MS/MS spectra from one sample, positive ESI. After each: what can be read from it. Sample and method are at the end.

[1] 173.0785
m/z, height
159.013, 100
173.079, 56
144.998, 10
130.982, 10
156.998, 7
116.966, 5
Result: Best ion formula, uncertain: C6H14NaO4+. This ion alone may not settle the call. Some main peaks are unassigned, so the spectrum may be mixed. Eluted at 1331 s.

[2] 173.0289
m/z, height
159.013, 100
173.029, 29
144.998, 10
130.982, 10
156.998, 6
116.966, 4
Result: Neutral losses: C2H4 to 144.998, C3H6 to 130.982. No confident formula. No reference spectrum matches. Eluted at 1331 s.

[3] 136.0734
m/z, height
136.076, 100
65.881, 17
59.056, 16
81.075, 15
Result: Best ion formula, uncertain: C6H11NNaO+. Eluted at 1333 s.

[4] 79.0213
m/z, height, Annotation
79.021, 100, C2H7OS+ (precursor)
63.998, 66, 
61.011, 22, C2H5S+ (loss of H2O)
62.019, 5, 
Result: Dimethyl sulfoxide, C[S+](C)[O-]; C2H6OS, [M+H]+. No standard was run. Eluted at 1335 s.
Candidates for C2H6OS [M+H]+, with the chance of each: Dimethyl sulfoxide, C[S+](C)[O-] (0.90); not listed (0.10)

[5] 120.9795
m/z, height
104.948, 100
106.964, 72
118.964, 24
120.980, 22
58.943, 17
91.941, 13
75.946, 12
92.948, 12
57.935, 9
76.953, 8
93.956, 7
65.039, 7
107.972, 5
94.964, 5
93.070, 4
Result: Reads as inorganic or metal-containing ion. Eluted at 1336 s.

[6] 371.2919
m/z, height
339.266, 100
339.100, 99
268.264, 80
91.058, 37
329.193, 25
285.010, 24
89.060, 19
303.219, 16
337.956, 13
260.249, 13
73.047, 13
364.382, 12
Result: Neutral losses: CH4O to 339.266. By mass alone: 89.060 C4H9O2+. No confident formula. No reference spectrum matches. Eluted at 1337 s.

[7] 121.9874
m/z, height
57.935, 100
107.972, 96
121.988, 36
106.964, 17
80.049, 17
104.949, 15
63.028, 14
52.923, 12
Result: Reads as inorganic or metal-containing ion. Eluted at 1338 s.

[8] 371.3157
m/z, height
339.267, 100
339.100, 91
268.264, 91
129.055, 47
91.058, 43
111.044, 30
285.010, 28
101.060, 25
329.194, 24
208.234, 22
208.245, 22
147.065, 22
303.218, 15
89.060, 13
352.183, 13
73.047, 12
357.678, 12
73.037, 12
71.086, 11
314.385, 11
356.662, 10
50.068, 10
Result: Composition C22H43O4+; not identified further. Eluted at 1340 s.

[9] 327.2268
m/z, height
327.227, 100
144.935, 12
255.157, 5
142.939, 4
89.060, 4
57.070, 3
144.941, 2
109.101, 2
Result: By mass alone: 109.101 C8H13+, 89.060 C4H9O2+, 57.070 C4H9+. No confident formula. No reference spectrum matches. Eluted at 1343 s.

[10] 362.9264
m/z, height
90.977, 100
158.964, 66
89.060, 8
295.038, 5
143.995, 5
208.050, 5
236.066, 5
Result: Likely salt cluster ion: C5H5O10Na6+. Eluted at 1344 s.

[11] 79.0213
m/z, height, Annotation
79.021, 100, C2H7OS+ (precursor)
63.998, 65, 
61.011, 22, C2H5S+ (loss of H2O)
62.019, 6, 
Result: Dimethyl sulfoxide, C[S+](C)[O-]; C2H6OS, [M+H]+. No standard was run. Eluted at 1345 s.
Candidates for C2H6OS [M+H]+, with the chance of each: Dimethyl sulfoxide, C[S+](C)[O-] (0.90); not listed (0.10)

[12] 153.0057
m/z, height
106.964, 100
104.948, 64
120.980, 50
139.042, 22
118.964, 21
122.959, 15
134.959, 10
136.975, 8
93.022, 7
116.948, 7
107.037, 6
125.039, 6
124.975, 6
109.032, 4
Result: Reads as inorganic or metal-containing ion. Eluted at 1348 s.

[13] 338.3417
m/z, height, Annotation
83.086, 100, C6H11+
97.101, 96, C7H13+
69.070, 69, C5H9+
338.342, 63, C22H44NO+ (precursor)
57.070, 58, C4H9+
81.070, 54, C6H9+
95.086, 53, C7H11+
71.086, 52, C5H11+
111.117, 51, C8H15+
135.117, 45, C10H15+
149.133, 43, C11H17+
109.101, 41, C8H13+
121.101, 41, C9H13+
114.092, 38, C6H12NO+
85.101, 34, C6H13+
303.305, 34, C22H39+ (loss of H2O + NH3)
100.076, 31, C5H10NO+
321.316, 26, C22H41O+ (loss of NH3)
128.107, 23, C7H14NO+
111.081, 23, C7H11O+
125.096, 22, C8H13O+
123.117, 22, C9H15+
Result: Likely formula C22H43NO ([M+H]+, ion C22H44NO+). Class: Fatty Acyls. Eluted at 1348 s.

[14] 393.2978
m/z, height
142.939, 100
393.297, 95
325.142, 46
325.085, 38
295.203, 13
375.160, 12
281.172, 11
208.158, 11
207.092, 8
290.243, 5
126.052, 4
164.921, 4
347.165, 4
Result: Composition C22H42NaO4+; not identified further. This scan alone may not settle the call. Eluted at 1349 s.

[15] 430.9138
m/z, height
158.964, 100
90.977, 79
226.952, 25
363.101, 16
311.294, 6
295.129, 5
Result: Likely salt cluster ion: C6H6O12Na7+. Eluted at 1352 s.

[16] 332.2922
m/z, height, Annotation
332.294, 100, C20H39NNaO+ (precursor)
119.086, 21, C9H11+
94.065, 20, C6H8N+
204.974, 16, 
59.053, 15, 
73.089, 15, 
147.882, 14, 
104.877, 14, 
57.057, 12, 
Result: Tentatively the lipid FA 20:1 amide (C20H39NO, [M+Na]+). This ion alone may not settle the call. Eluted at 1352 s.

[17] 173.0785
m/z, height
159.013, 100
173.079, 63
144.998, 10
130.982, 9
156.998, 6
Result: Best ion formula, uncertain: C6H14NaO4+. This ion alone may not settle the call. Some main peaks are unassigned, so the spectrum may be mixed. Eluted at 1352 s.

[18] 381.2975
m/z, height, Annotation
381.298, 100, C21H42NaO4+ (precursor)
95.086, 21, C7H11+
81.070, 20, C6H9+
107.086, 20, C8H11+
93.070, 16, C7H9+
67.054, 14, C5H7+
79.054, 13, C6H7+
121.101, 12, C9H13+
313.085, 7, 
109.102, 6, C8H13+
83.086, 5, C6H11+
69.070, 5, C5H9+
55.055, 3, C4H7+
97.101, 3, C7H13+
57.070, 3, C4H9+
62.982, 3, 
168.060, 3, 
309.130, 3, 
224.051, 3, 
298.132, 2, 
76.957, 2, 
78.949, 2, 
Result: Best ion formula, uncertain: C21H42NaO4+. This spectrum alone may not be enough to confirm it. Eluted at 1353 s.

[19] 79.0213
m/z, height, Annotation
79.021, 100, C2H7OS+ (precursor)
63.998, 65, 
61.011, 22, C2H5S+ (loss of H2O)
62.019, 5, 
Result: Dimethyl sulfoxide, C[S+](C)[O-]; C2H6OS, [M+H]+. No standard was run. Eluted at 1356 s.
Candidates for C2H6OS [M+H]+, with the chance of each: Dimethyl sulfoxide, C[S+](C)[O-] (0.90); not listed (0.10)

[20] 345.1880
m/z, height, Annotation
345.188, 100, C15H30NaO7+ (precursor)
273.168, 37, C12H26NaO5+ (loss of C3H4O2)
142.939, 3, 
327.100, 2, 
Result: Likely formula C15H30O7 ([M+Na]+, ion C15H30NaO7+). This scan alone may not settle the call. Eluted at 1356 s.
Candidates for C15H30O7 [M+Na]+, with the chance of each: CCCCOCCOCCOCCOCCOCCC(=O)O (0.08); CC(O)COC(C)COC(C)COC(C)COCCC(=O)O (0.08); CC(O)COC(C)COC(C)COC(C)COC(C)C(=O)O (in silico) (0.05); not listed (0.79)

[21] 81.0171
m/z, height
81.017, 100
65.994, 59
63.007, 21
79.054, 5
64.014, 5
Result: Neutral losses: H2O to 63.007. No confident formula. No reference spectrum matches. Eluted at 1358 s.

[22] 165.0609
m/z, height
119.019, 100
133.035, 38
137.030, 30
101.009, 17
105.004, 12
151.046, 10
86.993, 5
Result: Likely magnesium adduct ion: MgC4H13O5+. Eluted at 1358 s.

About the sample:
MS platform: Q Exactive HF
Material: river surface water
Setting: river, Luxembourg monitoring
Extract: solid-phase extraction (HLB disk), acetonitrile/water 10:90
Method: LC-HRMS Q Exactive HF, positive mode
Study: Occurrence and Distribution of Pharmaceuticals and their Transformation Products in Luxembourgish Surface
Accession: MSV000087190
